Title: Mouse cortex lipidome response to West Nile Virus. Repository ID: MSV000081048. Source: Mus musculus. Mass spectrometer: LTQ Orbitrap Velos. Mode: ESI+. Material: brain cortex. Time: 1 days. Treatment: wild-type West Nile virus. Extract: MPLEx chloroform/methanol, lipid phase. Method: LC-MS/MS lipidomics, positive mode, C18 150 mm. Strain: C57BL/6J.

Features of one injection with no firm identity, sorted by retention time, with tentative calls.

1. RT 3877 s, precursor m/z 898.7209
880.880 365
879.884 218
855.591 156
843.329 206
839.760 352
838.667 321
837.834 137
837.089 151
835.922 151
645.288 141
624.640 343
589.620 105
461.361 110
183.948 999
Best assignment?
Ion formula probably C52H101NO8P+. A better scan would help confirm this.

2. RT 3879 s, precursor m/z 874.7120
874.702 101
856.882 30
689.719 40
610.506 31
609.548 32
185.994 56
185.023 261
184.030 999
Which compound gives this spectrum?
Ion formula probably C50H99NO8P+. The selected precursor is its M+2 isotope peak.

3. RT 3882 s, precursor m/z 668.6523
650.644 906 C42H84NO3+ (loss of H2O)
632.633 259 C42H82NO2+ (loss of 2 H2O)
440.409 97 C27H54NO3+
368.388 308 C24H50NO+
325.309 150 C21H41O2+
318.300 329 C18H40NO3+
300.289 990 C18H38NO2+
297.278 207 C19H37O2+
282.279 999 C18H36NO+
269.247 180 C17H33O2+
265.252 260 C18H33O+
264.268 713 C18H34N+
252.268 98 C17H34N+
156.138 137 C9H18NO+
Identity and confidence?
Probably Cer 42:0;O3, C42H85NO4, as [M+H]+. Confidence 0.72.
